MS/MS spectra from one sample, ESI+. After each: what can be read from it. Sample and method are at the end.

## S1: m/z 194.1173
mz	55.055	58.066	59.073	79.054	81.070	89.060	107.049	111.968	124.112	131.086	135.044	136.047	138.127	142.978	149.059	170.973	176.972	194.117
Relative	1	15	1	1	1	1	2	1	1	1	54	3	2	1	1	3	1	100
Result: [M]+ of C11H16NO2; a weak lead is (4-carboxyphenyl)methyl-trimethylazanium, C[N+](C)(C)Cc1ccc(C(=O)O)cc1 or something close to it. Elutes at 2.7 min.
Peaks:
58.066 = C3H8N+
107.049 = C7H7O+ (loss of C4H9NO)
135.044 = C8H7O2+ (loss of C3H9N)
194.117 = C11H16NO2+ (precursor)
Candidates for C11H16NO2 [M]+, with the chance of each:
(4-carboxyphenyl)methyl-trimethylazanium, C[N+](C)(C)Cc1ccc(C(=O)O)cc1 (0.35)
(3-carboxyphenyl)methyl-trimethylazanium, C[N+](C)(C)Cc1cccc(C(=O)O)c1 (0.06)
other (0.59)

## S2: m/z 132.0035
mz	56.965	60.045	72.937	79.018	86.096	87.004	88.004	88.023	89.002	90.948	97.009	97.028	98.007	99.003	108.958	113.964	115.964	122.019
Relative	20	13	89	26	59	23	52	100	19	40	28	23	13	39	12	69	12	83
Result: Formula: undetermined. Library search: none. Elutes at 2.7 min.

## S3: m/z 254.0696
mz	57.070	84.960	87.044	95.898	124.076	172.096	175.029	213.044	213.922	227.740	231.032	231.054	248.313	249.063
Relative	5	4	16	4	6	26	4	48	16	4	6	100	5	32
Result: Reads as metal adduct ion. This scan alone may not settle the call. Elutes at 2.7 min.

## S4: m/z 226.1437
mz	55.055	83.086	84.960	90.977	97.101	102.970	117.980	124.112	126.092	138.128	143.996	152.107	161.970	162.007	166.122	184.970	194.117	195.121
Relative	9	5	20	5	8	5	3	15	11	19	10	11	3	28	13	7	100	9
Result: Ion formula probably C12H20NO3+. Elutes at 2.7 min.
Peaks:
55.055 = C4H7+
83.086 = C6H11+
97.101 = C7H13+
124.112 = C8H14N+
126.092 = C7H12NO+
138.128 = C9H16N+ (loss of C3H4O3)
152.107 = C9H14NO+ (loss of C3H6O2)
166.122 = C10H16NO+ (loss of C2H4O2)
194.117 = C11H16NO2+ (loss of CH4O)

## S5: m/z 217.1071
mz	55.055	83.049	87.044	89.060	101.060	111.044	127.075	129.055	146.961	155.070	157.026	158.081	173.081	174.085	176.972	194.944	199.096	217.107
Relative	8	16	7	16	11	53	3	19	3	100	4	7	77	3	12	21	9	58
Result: [M+H]+ of C10H16O5; best candidate, uncertain: Lactone G (AA-DEG), O=C1CCCCC(=O)OCCOCCO1. Elutes at 2.7 min.
Peaks:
55.055 = C4H7+
83.049 = C5H7O+
87.044 = C4H7O2+
89.060 = C4H9O2+
101.060 = C5H9O2+
111.044 = C6H7O2+
129.055 = C6H9O3+ (loss of C4H8O2)
155.070 = C8H11O3+ (loss of C2H6O2)
173.081 = C8H13O4+ (loss of C2H4O)
199.096 = C10H15O4+ (loss of H2O)
217.107 = C10H17O5+ (precursor)
Candidates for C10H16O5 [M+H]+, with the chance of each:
Lactone G (AA-DEG), O=C1CCCCC(=O)OCCOCCO1 (0.61)
other (0.39)

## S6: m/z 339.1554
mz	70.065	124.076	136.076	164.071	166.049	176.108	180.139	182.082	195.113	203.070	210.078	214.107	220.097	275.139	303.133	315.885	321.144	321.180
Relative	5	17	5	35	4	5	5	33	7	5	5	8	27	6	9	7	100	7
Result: Ion formula probably C16H23N2O6+. This ion alone may not settle the call. Elutes at 2.7 min.
Peaks:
70.065 = C4H8N+
124.076 = C7H10NO+
136.076 = C8H10NO+
164.071 = C9H10NO2+
166.049 = C8H8NO3+
176.108 = C11H14NO+
180.139 = C11H18NO+
182.082 = C9H12NO3+
195.113 = C10H15N2O2+
203.070 = C12H11O3+
214.107 = C10H16NO4+
220.097 = C12H14NO3+
275.139 = C15H19N2O3+ (loss of CH2O2 + H2O)
303.133 = C16H19N2O4+ (loss of 2 H2O)
321.144 = C16H21N2O5+ (loss of H2O)

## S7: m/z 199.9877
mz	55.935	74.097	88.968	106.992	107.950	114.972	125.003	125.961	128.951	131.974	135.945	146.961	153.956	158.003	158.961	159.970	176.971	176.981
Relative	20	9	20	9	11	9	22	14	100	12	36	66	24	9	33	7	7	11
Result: Reads as inorganic or metal-containing ion. Elutes at 2.8 min.

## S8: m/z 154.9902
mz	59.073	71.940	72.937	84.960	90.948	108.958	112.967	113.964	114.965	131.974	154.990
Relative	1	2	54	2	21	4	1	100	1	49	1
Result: Reads as inorganic or metal-containing ion. Elutes at 2.8 min.

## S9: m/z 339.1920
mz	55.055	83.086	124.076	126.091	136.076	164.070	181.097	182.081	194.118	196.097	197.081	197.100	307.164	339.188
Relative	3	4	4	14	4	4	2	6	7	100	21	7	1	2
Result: By mass alone: 126.091 C7H12NO+. Formula candidates: C17H27N2O5+ 0.38. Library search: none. Elutes at 2.8 min.

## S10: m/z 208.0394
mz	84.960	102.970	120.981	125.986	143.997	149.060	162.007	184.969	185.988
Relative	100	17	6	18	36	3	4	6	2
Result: Probably not a sample metabolite as such: calcium adduct ion, CaC7H10N3O2+. Elutes at 2.8 min.

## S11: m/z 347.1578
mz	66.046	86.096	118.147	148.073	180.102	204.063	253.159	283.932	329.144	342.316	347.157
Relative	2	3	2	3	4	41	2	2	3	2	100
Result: Ion formula probably C16H24N2NaO5+. This ion alone may not settle the call. Elutes at 2.8 min.
Peaks:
86.096 = C5H12N+
148.073 = C7H11NNaO+
180.102 = C10H14NO2+
204.063 = C9H11NNaO3+
347.157 = C16H24N2NaO5+ (precursor)

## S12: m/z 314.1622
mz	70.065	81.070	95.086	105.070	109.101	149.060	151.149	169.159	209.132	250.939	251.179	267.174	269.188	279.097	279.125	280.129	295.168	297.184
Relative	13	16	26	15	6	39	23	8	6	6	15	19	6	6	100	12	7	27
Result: Neutral losses: H2O + NH3 to 279.125. By mass alone: 169.159 C11H21O+, 151.149 C11H19+, 109.101 C8H13+, 105.070 C8H9+, 95.086 C7H11+, 81.070 C6H9+, 70.065 C4H8N+. Formula: undetermined. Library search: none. Elutes at 2.8 min.

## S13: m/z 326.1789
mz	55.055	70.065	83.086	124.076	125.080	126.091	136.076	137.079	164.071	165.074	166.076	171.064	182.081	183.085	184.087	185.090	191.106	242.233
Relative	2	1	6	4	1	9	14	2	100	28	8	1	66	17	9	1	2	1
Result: By mass alone: 136.076 C8H10NO+, 126.091 C7H12NO+, 83.086 C6H11+. Formula candidates: C17H28NO3S+ 0.18. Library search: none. Elutes at 2.9 min.

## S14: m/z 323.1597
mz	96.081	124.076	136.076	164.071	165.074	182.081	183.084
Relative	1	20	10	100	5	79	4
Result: Ion formula probably C16H23N2O5+. Elutes at 2.9 min.
Peaks:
124.076 = C7H10NO+
136.076 = C8H10NO+
164.071 = C9H10NO2+
182.081 = C9H12NO3+

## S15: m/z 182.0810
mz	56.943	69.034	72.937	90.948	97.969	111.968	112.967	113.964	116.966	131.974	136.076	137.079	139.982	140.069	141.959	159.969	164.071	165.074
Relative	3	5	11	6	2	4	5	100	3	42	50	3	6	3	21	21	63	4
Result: Ion formula probably C9H12NO3+. Some main peaks are unassigned, so the spectrum may be mixed. Elutes at 2.9 min.

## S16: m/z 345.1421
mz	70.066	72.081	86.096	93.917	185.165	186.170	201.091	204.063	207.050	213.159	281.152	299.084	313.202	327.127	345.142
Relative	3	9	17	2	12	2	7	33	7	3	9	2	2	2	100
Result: Ion formula probably C14H17N8O3+. May be an in-source fragment. Elutes at 2.9 min.
Peaks:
70.066 = C4H8N+
72.081 = C4H10N+
86.096 = C5H12N+
204.063 = C7H6N7O+
345.142 = C14H17N8O3+ (precursor)

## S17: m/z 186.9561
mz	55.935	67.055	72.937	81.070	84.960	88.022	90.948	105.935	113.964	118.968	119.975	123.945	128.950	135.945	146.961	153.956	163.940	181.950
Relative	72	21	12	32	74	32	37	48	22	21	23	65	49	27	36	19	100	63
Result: Reads as inorganic or metal-containing ion. Elutes at 2.9 min.

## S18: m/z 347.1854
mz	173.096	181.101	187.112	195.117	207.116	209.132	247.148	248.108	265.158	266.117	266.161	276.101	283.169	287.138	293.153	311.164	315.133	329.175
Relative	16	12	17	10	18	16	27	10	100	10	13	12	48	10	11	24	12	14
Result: Ion formula probably C20H27O5+. Elutes at 2.9 min.
Peaks:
173.096 = C12H13O+
181.101 = C14H13+
187.112 = C13H15O+
195.117 = C15H15+
209.132 = C16H17+
247.148 = C19H19+
265.158 = C19H21O+ (loss of CH6O4)
283.169 = C19H23O2+ (loss of CH2O2 + H2O)
293.153 = C20H21O2+ (loss of 3 H2O)
311.164 = C20H23O3+ (loss of 2 H2O)
329.175 = C20H25O4+ (loss of H2O)

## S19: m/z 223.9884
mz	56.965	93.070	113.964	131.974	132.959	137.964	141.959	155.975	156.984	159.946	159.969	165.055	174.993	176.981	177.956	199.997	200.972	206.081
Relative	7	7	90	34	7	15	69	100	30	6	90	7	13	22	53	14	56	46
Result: Reads as inorganic or metal-containing ion. Elutes at 3.0 min.

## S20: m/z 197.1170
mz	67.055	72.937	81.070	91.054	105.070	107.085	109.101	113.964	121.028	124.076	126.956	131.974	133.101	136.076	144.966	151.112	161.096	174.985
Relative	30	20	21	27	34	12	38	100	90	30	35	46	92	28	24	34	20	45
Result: Ion C11H17O3+, likely [M+H]+ of C11H16O3; structure open. Elutes at 3.0 min.

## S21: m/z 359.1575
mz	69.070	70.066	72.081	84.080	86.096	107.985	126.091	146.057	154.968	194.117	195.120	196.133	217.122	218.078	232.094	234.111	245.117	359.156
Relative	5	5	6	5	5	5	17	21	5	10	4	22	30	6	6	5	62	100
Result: Ion formula probably C17H24N2NaO5+. This ion alone may not settle the call. Elutes at 3.0 min.
Peaks:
69.070 = C5H9+
70.066 = C4H8N+
72.081 = C4H10N+
84.080 = C5H10N+
86.096 = C5H12N+
126.091 = C7H12NO+
146.057 = C7H9NNaO+
194.117 = C11H16NO2+
196.133 = C11H18NO2+
217.122 = C14H17O2+
218.078 = C10H13NNaO3+
232.094 = C11H15NNaO3+
234.111 = C11H17NNaO3+
245.117 = C15H17O3+
359.156 = C17H24N2NaO5+ (precursor)

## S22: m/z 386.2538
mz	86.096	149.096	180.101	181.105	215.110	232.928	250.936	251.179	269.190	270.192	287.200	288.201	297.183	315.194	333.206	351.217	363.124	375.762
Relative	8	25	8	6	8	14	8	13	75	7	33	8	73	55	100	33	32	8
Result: Neutral losses: H2O + NH3 to 351.217. By mass alone: 86.096 C5H12N+. Formula: undetermined. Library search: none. Elutes at 3.0 min.

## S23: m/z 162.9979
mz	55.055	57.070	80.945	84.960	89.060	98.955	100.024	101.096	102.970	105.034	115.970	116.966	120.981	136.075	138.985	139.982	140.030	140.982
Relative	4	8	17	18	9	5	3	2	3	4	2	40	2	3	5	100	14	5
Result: Reads as inorganic or metal-containing ion. Elutes at 3.0 min.

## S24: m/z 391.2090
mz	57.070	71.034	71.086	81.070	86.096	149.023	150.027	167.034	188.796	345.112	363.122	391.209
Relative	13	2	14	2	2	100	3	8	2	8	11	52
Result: Ion C20H32NaO6+, likely [M+Na]+ of C20H32O6; structure open. This ion alone may not settle the call. Elutes at 3.0 min.
Peaks:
57.070 = C4H9+
71.086 = C5H11+
149.023 = C8H5O3+
167.034 = C8H7O4+
391.209 = C20H32NaO6+ (precursor)

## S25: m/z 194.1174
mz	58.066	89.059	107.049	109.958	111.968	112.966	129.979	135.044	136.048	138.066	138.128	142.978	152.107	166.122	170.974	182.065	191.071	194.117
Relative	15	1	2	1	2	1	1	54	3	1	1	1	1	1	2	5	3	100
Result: [M]+ of C11H16NO2; best candidate, uncertain: (4-carboxyphenyl)methyl-trimethylazanium, C[N+](C)(C)Cc1ccc(C(=O)O)cc1. Elutes at 3.0 min.
Peaks:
58.066 = C3H8N+
135.044 = C8H7O2+ (loss of C3H9N)
194.117 = C11H16NO2+ (precursor)
Candidates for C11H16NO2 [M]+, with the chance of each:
(4-carboxyphenyl)methyl-trimethylazanium, C[N+](C)(C)Cc1ccc(C(=O)O)cc1 (0.57)
(3-carboxyphenyl)methyl-trimethylazanium, C[N+](C)(C)Cc1cccc(C(=O)O)c1 (0.06)
other (0.37)

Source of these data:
Organism or sample type: Mus musculus
Instrument: Q Exactive
Preparation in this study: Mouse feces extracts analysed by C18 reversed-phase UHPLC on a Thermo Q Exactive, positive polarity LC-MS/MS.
Run details: medium: high-fat diet; material: feces; genotype: Fpr1 knockout
Study: SEED - Fpr1
Keywords: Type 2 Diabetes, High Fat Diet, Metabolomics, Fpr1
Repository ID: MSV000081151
